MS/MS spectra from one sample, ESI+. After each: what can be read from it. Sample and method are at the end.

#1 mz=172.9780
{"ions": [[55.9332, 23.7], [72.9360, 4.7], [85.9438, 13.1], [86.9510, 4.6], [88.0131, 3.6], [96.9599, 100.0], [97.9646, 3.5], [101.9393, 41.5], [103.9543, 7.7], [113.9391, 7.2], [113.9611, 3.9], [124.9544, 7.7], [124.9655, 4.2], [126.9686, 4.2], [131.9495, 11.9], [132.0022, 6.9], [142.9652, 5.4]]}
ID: Likely inorganic or metal-containing ion. (p = 0.80). RT = 0.9 min

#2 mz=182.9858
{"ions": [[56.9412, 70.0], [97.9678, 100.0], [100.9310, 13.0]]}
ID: Probably not a sample metabolite as such: iron adduct ion, FeC5H7N2O2+. (p = 0.81). RT = 0.9 min

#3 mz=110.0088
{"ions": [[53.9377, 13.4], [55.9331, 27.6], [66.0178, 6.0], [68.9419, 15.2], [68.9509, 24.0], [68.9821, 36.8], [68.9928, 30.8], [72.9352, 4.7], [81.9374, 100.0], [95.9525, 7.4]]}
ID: Likely inorganic or metal-containing ion. This scan alone may not settle the call. (p = 0.78). RT = 1.0 min

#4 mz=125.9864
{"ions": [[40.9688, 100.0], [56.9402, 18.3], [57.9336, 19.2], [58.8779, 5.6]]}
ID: Likely inorganic or metal-containing ion. This scan alone may not settle the call. (p = 0.77). RT = 1.0 min

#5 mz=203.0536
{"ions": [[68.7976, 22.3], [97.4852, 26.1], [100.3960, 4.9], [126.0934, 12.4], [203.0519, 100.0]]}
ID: Tentative composition C6H12NaO6+. This scan alone may not settle the call. RT = 1.0 min

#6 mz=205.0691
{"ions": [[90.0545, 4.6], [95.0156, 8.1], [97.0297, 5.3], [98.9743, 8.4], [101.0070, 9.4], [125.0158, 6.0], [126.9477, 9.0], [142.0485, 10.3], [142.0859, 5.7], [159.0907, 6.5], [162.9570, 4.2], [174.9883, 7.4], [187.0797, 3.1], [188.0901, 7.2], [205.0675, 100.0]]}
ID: Tentative composition C6H14NaO6+. This scan alone may not settle the call. RT = 1.1 min

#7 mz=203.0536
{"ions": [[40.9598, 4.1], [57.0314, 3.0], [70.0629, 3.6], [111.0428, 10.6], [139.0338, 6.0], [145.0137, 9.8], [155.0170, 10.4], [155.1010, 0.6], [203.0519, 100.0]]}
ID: Tentative composition C6H12NaO6+. This scan alone may not settle the call. RT = 1.2 min

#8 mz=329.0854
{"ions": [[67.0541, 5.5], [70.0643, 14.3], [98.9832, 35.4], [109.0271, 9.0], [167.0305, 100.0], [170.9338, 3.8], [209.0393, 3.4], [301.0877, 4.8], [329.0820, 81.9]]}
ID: Losses from the precursor: C6H10O5 to 167.0305. Small ions: 70.0643 C4H8N+, 67.0541 C5H7+. RT = 1.3 min

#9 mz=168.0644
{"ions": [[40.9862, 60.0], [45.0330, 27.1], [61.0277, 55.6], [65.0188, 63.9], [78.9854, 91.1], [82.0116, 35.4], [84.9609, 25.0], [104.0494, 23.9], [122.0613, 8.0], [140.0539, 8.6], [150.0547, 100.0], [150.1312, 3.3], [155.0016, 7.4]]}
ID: Tentative composition C6H11NNaO3+. This scan alone may not settle the call. Much of the strong signal is not assigned to this ion. RT = 1.3 min

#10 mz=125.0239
{"ions": [[51.0224, 31.5, "C4H3+ loss of C2H2O3"], [53.0377, 16.6, "C4H5+ loss of C2O3"], [55.0522, 37.7], [55.9326, 5.7], [65.0383, 22.4], [67.0523, 16.9], [69.0331, 58.7, "C4H5O+ loss of C2O2"], [77.0377, 10.5], [79.0164, 93.0, "C5H3O+ loss of CH2O2"], [81.0690, 12.2], [94.0412, 14.9], [96.9597, 26.8], [97.0274, 67.7, "C5H5O2+ loss of CO"], [97.0644, 35.1], [97.1023, 5.1], [99.0429, 9.9], [111.0459, 5.3], [125.0232, 100.0, "precursor"]]}
ID: Likely formula C6H4O3 ([M+H]+, ion C6H5O3+). (p = 0.84). RT = 1.5 min.
Candidates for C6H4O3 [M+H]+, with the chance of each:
- cyclohex-5-ene-1,2,4-trione, O=C1C=CC(=O)C(=O)C1 16%
- 7-oxabicyclo[2.2.1]hept-5-ene-2,3-dione, O=C1C(=O)C2C=CC1O2 4%
- not listed 80%

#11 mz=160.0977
{"ions": [[40.9685, 40.7], [41.9879, 4.2], [43.0155, 25.0], [44.0117, 39.7], [44.9960, 28.4, "CHO2+"], [47.9935, 8.3], [53.0373, 7.3, "C4H5+"], [55.0167, 31.7, "C3H3O+"], [55.0540, 63.5, "C4H7+"], [56.0486, 84.1, "C3H6N+"], [57.0340, 25.8, "C3H5O+"], [57.0701, 15.2, "C4H9+"], [77.0377, 14.9, "C6H5+ loss of CH9NO3"], [86.9540, 3.6], [100.0746, 100.0, "C5H10NO+ (*CCCNC(C)=O)"], [100.1121, 3.2]]}
ID: [M+H]+ of C7H13NO3, probably C2:0 N-Acyl 5-aminovaleric acid, CC(=O)NCCCCC(=O)O. Class: Fatty Acyls. (p = 0.73). RT = 1.5 min.
Candidates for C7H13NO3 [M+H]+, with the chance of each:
- C2:0 N-Acyl 5-aminovaleric acid, CC(=O)NCCCCC(=O)O 73%
- not listed 27%

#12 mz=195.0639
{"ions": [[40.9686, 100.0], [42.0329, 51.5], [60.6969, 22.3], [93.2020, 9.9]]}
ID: Tentative composition C8H12NaO4+. This scan alone may not settle the call. Much of the strong signal is not assigned to this ion. RT = 1.5 min

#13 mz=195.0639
{"ions": [[83.0461, 14.1, "C3H8NaO+"], [111.0436, 45.7, "C6H7O2+ loss of C2H5NaO2"], [113.0511, 2.4], [123.0413, 5.6, "C5H8NaO2+ loss of C3H4O2"], [128.9869, 3.8], [135.0801, 17.8], [139.0383, 8.5, "C7H7O3+ loss of CH5NaO"], [139.0596, 8.2], [149.0237, 6.2], [158.9992, 2.5], [177.0087, 5.5], [195.0614, 100.0, "precursor"]]}
ID: Tentative composition C8H12NaO4+. This scan alone may not settle the call. (p = 0.75). RT = 1.6 min.
Candidates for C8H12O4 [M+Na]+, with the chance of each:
- Ethyl 2,4-dioxohexanoate, CCOC(=O)C(=O)CC(=O)CC 22%
- not listed 78%

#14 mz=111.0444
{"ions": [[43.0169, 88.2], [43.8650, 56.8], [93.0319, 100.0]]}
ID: Ion formula C6H7O2+; adduct and structure open. This scan alone may not settle the call. RT = 1.8 min

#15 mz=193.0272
{"ions": [[43.0173, 8.9, "C2H3O+"], [55.0544, 19.7, "C4H7+"], [57.0317, 21.9], [87.0435, 26.6, "C4H7O2+"], [104.9730, 10.2, "C3H2ClO2+ loss of C4H8O2"], [106.9658, 20.7], [111.0428, 82.1, "C6H7O2+ loss of CH3ClO2"], [118.9885, 30.0, "C4H4ClO2+ loss of C3H6O2"], [119.0260, 7.4, "C5H8ClO+ loss of C2H2O3"], [129.0089, 2.6], [129.1219, 5.3], [139.0378, 56.2, "C7H7O3+ loss of H3ClO"], [147.0187, 60.5], [153.0545, 5.7], [157.0049, 19.7, "C7H6ClO2+ loss of 2 H2O"], [175.0166, 53.7], [193.0250, 100.0, "precursor"]]}
ID: Tentative composition C7H10ClO4+. (p = 0.79). RT = 1.8 min.
Candidates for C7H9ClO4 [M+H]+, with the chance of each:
- Botrysphone A, COC1=CC(=O)C(O)C(O)C1Cl 19%
- 6-chloro-4,5-dihydroxy-3-methoxycyclohex-2-en-1-one, COC1=CC(=O)C(Cl)C(O)C1O 9%
- 6-chloro-4,5-dihydroxy-2-(hydroxymethyl)cyclohex-2-en-1-one, O=C1C(CO)=CC(O)C(O)C1Cl 8%
- not listed 64%

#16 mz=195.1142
{"ions": [[43.0169, 14.6, "C2H3O+"], [43.0538, 7.0, "C3H7+"], [70.0645, 100.0, "C4H8N+"], [77.0381, 7.8, "C6H5+"], [78.0329, 6.7, "C5H4N+"], [80.0486, 13.8, "C5H6N+"], [96.0434, 17.5, "C5H6NO+ loss of C5H9NO"], [98.0587, 82.2, "C5H8NO+ loss of C5H7NO"], [108.0546, 18.5]]}
ID: Tentative composition C10H15N2O2+. (p = 0.70). RT = 2.0 min

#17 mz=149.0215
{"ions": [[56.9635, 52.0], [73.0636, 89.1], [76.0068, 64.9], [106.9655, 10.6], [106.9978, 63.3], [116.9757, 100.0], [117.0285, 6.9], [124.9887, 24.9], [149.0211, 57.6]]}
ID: Ion formula C6H6NaO3+; adduct and structure open. Another ion of the same compound would help confirm this. Much of the strong signal is not assigned to this ion. RT = 2.1 min

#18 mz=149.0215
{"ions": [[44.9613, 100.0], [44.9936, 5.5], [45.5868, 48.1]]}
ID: Ion formula C6H6NaO3+; adduct and structure open. Another ion of the same compound would help confirm this. Much of the strong signal is not assigned to this ion. RT = 2.1 min

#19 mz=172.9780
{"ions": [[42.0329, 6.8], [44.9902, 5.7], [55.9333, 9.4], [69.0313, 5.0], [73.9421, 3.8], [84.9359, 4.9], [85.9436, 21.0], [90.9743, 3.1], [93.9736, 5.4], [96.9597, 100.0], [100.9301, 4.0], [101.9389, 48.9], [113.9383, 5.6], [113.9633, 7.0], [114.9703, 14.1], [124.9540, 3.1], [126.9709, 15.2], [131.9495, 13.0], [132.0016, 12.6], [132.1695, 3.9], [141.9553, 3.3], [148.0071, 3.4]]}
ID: Likely inorganic or metal-containing ion. (p = 0.80). RT = 2.1 min

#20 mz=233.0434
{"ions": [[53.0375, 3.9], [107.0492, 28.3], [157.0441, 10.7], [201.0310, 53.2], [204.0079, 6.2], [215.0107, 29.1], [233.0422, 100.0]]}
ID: Small ions: 107.0492 C7H7O+, 53.0375 C4H5+. RT = 2.2 min

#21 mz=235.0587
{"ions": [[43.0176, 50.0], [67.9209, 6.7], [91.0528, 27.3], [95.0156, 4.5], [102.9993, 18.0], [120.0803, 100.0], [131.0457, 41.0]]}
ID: Small ions: 91.0528 C7H7+, 43.0176 C2H3O+. Often a marker: 91.0528 (benzyl or tropylium); isomers are possible. RT = 2.2 min

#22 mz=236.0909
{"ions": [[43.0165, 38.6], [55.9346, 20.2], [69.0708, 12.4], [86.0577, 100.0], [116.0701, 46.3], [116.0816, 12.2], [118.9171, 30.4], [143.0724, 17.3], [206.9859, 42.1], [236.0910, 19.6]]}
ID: Tentative composition C10H15NNaO4+. This scan alone may not settle the call. RT = 2.4 min

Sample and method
Organism or sample type: Aspergillus christenseniae
Mass spectrometer: 6545 Q-TOF LC/MS
Run details: strain: IBT 22043; setting: agar plate screening; medium: malt extract autolysate agar
Dataset: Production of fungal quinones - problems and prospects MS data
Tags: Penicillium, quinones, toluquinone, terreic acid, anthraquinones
